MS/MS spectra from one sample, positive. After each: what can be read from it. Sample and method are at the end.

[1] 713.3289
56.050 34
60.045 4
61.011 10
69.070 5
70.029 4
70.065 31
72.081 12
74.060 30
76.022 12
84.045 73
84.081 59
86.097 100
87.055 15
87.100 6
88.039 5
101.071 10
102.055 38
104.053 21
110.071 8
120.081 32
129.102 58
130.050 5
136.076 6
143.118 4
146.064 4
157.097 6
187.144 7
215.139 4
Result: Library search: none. Formula: undetermined. By mass alone: 157.097 C7H13N2O2+, 136.076 C8H10NO+, 129.102 C6H13N2O+, 120.081 C8H10N+, 110.071 C5H8N3+, 102.055 C4H8NO2+, 101.071 C4H9N2O+, 88.039 C3H6NO2+, 87.055 C3H7N2O+, 86.097 C5H12N+, 84.081 C5H10N+, 84.045 C4H6NO+, 74.060 C3H8NO+, 72.081 C4H10N+, 70.065 C4H8N+, 69.070 C5H9+, 56.050 C3H6N+. Often a marker: 120.081 (phenylalanine immonium), 86.097 (leucine or isoleucine immonium), 84.081 (lysine or pipecolate immonium); isomers are possible. Elutes at 240 s.

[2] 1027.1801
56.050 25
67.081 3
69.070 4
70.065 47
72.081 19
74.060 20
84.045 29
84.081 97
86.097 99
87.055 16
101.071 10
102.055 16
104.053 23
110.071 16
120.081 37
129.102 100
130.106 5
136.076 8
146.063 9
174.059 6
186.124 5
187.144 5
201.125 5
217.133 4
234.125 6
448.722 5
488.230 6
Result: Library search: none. Formula: undetermined. By mass alone: 136.076 C8H10NO+, 129.102 C6H13N2O+, 120.081 C8H10N+, 110.071 C5H8N3+, 102.055 C4H8NO2+, 101.071 C4H9N2O+, 87.055 C3H7N2O+, 86.097 C5H12N+, 84.081 C5H10N+, 84.045 C4H6NO+, 74.060 C3H8NO+, 72.081 C4H10N+, 70.065 C4H8N+, 56.050 C3H6N+. Often a marker: 120.081 (phenylalanine immonium), 110.071 (histidine immonium), 86.097 (leucine or isoleucine immonium); isomers are possible. Elutes at 243 s.

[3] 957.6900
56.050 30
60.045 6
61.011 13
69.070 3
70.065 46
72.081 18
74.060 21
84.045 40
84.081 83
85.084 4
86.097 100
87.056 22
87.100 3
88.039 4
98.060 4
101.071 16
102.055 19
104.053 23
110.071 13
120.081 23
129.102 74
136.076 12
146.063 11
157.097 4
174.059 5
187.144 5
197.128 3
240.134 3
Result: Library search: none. Formula: undetermined. By mass alone: 136.076 C8H10NO+, 129.102 C6H13N2O+, 120.081 C8H10N+, 110.071 C5H8N3+, 102.055 C4H8NO2+, 101.071 C4H9N2O+, 87.056 C3H7N2O+, 86.097 C5H12N+, 84.081 C5H10N+, 84.045 C4H6NO+, 74.060 C3H8NO+, 72.081 C4H10N+, 70.065 C4H8N+, 60.045 C2H6NO+, 56.050 C3H6N+. Often a marker: 120.081 (phenylalanine immonium), 86.097 (leucine or isoleucine immonium), 84.081 (lysine or pipecolate immonium); isomers are possible. Elutes at 246 s.

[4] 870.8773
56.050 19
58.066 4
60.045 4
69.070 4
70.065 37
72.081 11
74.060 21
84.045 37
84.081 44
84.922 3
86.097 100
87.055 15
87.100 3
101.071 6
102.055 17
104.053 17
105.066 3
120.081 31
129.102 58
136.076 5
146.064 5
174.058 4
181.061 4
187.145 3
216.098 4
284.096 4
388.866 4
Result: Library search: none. Formula: undetermined. By mass alone: 136.076 C8H10NO+, 129.102 C6H13N2O+, 120.081 C8H10N+, 102.055 C4H8NO2+, 101.071 C4H9N2O+, 87.055 C3H7N2O+, 86.097 C5H12N+, 84.081 C5H10N+, 84.045 C4H6NO+, 74.060 C3H8NO+, 72.081 C4H10N+, 70.065 C4H8N+, 56.050 C3H6N+. Often a marker: 120.081 (phenylalanine immonium), 86.097 (leucine or isoleucine immonium), 84.081 (lysine or pipecolate immonium); isomers are possible. Elutes at 255 s.

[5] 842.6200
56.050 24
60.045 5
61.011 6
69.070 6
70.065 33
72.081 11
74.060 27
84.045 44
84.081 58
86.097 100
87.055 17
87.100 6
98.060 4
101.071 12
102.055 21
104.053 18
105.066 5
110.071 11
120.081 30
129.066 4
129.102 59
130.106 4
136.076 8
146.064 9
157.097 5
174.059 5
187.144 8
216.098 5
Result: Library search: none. Formula: undetermined. By mass alone: 157.097 C7H13N2O2+, 136.076 C8H10NO+, 129.102 C6H13N2O+, 120.081 C8H10N+, 110.071 C5H8N3+, 102.055 C4H8NO2+, 101.071 C4H9N2O+, 87.055 C3H7N2O+, 86.097 C5H12N+, 84.081 C5H10N+, 84.045 C4H6NO+, 74.060 C3H8NO+, 72.081 C4H10N+, 70.065 C4H8N+, 69.070 C5H9+, 56.050 C3H6N+. Often a marker: 120.081 (phenylalanine immonium), 86.097 (leucine or isoleucine immonium), 84.081 (lysine or pipecolate immonium); isomers are possible. Elutes at 262 s.

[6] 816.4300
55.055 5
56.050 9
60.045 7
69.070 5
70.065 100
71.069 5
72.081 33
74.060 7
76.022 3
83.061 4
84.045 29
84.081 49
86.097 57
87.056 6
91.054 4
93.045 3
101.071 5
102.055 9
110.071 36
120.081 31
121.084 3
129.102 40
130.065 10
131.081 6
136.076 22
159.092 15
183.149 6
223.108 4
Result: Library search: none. Formula: undetermined. By mass alone: 159.092 C10H11N2+, 136.076 C8H10NO+, 131.081 C5H11N2O2+, 130.065 C9H8N+, 129.102 C6H13N2O+, 120.081 C8H10N+, 110.071 C5H8N3+, 102.055 C4H8NO2+, 101.071 C4H9N2O+, 87.056 C3H7N2O+, 86.097 C5H12N+, 84.081 C5H10N+, 84.045 C4H6NO+, 74.060 C3H8NO+, 72.081 C4H10N+, 70.065 C4H8N+, 69.070 C5H9+, 60.045 C2H6NO+, 56.050 C3H6N+, 55.055 C4H7+. Often a marker: 136.076 (tyrosine immonium), 120.081 (phenylalanine immonium), 110.071 (histidine immonium); isomers are possible. Elutes at 273 s.

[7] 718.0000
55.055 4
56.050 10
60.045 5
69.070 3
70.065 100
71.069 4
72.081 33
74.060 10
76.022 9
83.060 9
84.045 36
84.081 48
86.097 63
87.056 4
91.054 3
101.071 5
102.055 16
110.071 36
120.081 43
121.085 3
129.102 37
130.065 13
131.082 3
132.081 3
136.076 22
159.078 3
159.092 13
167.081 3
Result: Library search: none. Formula: undetermined. By mass alone: 159.092 C10H11N2+, 136.076 C8H10NO+, 130.065 C9H8N+, 129.102 C6H13N2O+, 120.081 C8H10N+, 110.071 C5H8N3+, 102.055 C4H8NO2+, 86.097 C5H12N+, 84.081 C5H10N+, 84.045 C4H6NO+, 83.060 C4H7N2+, 74.060 C3H8NO+, 72.081 C4H10N+, 70.065 C4H8N+, 56.050 C3H6N+. Often a marker: 136.076 (tyrosine immonium), 120.081 (phenylalanine immonium), 110.071 (histidine immonium); isomers are possible. Elutes at 274 s.

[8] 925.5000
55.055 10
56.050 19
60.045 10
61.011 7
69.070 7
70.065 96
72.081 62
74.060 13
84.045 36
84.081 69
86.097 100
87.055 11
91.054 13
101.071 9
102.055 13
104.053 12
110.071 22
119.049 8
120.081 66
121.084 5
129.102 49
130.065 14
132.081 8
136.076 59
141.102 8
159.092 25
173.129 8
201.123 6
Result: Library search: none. Formula: undetermined. By mass alone: 173.129 C8H17N2O2+, 159.092 C10H11N2+, 141.102 C7H13N2O+, 136.076 C8H10NO+, 132.081 C9H10N+, 130.065 C9H8N+, 129.102 C6H13N2O+, 120.081 C8H10N+, 110.071 C5H8N3+, 102.055 C4H8NO2+, 101.071 C4H9N2O+, 91.054 C7H7+, 87.055 C3H7N2O+, 86.097 C5H12N+, 84.081 C5H10N+, 84.045 C4H6NO+, 74.060 C3H8NO+, 72.081 C4H10N+, 70.065 C4H8N+, 69.070 C5H9+, 60.045 C2H6NO+, 56.050 C3H6N+, 55.055 C4H7+. Often a marker: 159.092 (tryptophan immonium), 136.076 (tyrosine immonium), 120.081 (phenylalanine immonium); isomers are possible. Elutes at 278 s.

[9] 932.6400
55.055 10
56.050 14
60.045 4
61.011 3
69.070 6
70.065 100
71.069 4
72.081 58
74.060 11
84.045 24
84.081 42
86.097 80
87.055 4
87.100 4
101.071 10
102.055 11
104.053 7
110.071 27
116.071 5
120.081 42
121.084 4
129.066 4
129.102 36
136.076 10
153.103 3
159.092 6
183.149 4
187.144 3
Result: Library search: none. Formula: undetermined. By mass alone: 159.092 C10H11N2+, 136.076 C8H10NO+, 129.102 C6H13N2O+, 120.081 C8H10N+, 110.071 C5H8N3+, 102.055 C4H8NO2+, 101.071 C4H9N2O+, 86.097 C5H12N+, 84.081 C5H10N+, 84.045 C4H6NO+, 74.060 C3H8NO+, 72.081 C4H10N+, 70.065 C4H8N+, 69.070 C5H9+, 56.050 C3H6N+, 55.055 C4H7+. Often a marker: 120.081 (phenylalanine immonium), 110.071 (histidine immonium), 86.097 (leucine or isoleucine immonium); isomers are possible. Elutes at 294 s.

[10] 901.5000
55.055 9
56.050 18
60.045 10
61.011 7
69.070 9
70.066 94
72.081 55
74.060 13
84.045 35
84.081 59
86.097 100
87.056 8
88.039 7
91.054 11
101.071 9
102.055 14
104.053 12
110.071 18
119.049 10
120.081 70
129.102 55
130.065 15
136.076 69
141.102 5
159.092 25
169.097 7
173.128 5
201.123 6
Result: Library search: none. Formula: undetermined. By mass alone: 169.097 C8H13N2O2+, 159.092 C10H11N2+, 141.102 C7H13N2O+, 136.076 C8H10NO+, 130.065 C9H8N+, 129.102 C6H13N2O+, 120.081 C8H10N+, 110.071 C5H8N3+, 102.055 C4H8NO2+, 101.071 C4H9N2O+, 91.054 C7H7+, 88.039 C3H6NO2+, 87.056 C3H7N2O+, 86.097 C5H12N+, 84.081 C5H10N+, 84.045 C4H6NO+, 74.060 C3H8NO+, 72.081 C4H10N+, 70.066 C4H8N+, 69.070 C5H9+, 60.045 C2H6NO+, 56.050 C3H6N+, 55.055 C4H7+. Often a marker: 159.092 (tryptophan immonium), 136.076 (tyrosine immonium), 130.065 (indole methylene); isomers are possible. Elutes at 299 s.

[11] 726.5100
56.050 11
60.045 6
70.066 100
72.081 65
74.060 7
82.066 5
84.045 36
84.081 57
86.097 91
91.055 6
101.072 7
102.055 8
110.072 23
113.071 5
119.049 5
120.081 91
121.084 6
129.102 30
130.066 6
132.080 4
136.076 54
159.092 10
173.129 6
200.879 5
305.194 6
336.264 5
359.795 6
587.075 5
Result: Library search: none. Formula: undetermined. By mass alone: 159.092 C10H11N2+, 136.076 C8H10NO+, 130.066 C9H8N+, 129.102 C6H13N2O+, 120.081 C8H10N+, 110.072 C5H8N3+, 102.055 C4H8NO2+, 101.072 C4H9N2O+, 91.055 C7H7+, 86.097 C5H12N+, 84.081 C5H10N+, 84.045 C4H6NO+, 74.060 C3H8NO+, 72.081 C4H10N+, 70.066 C4H8N+, 60.045 C2H6NO+, 56.050 C3H6N+. Often a marker: 136.076 (tyrosine immonium), 120.081 (phenylalanine immonium), 110.072 (histidine immonium); isomers are possible. Elutes at 301 s.

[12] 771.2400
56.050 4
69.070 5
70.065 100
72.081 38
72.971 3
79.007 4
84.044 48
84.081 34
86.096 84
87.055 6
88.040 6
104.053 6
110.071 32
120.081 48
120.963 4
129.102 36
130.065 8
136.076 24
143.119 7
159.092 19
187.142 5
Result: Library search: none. Formula: undetermined. By mass alone: 159.092 C10H11N2+, 143.119 C7H15N2O+, 136.076 C8H10NO+, 130.065 C9H8N+, 120.081 C8H10N+, 110.071 C5H8N3+, 88.040 C3H6NO2+, 87.055 C3H7N2O+, 86.096 C5H12N+, 84.081 C5H10N+, 84.044 C4H6NO+, 72.081 C4H10N+, 70.065 C4H8N+. Often a marker: 159.092 (tryptophan immonium), 136.076 (tyrosine immonium), 120.081 (phenylalanine immonium); isomers are possible. Elutes at 332 s.

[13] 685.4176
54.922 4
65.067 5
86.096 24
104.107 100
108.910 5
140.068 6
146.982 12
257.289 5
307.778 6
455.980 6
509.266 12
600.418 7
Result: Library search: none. Formula: undetermined. By mass alone: 104.107 C5H14NO+, 86.096 C5H12N+. Often a marker: 104.107 (choline), 86.096 (leucine or isoleucine immonium); isomers are possible. Elutes at 376 s.

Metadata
Organism or sample type: Mus musculus
Instrument: Q Exactive
Run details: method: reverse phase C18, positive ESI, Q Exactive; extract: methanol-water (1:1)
Title: ABX 3D Mouse Plates 1-16
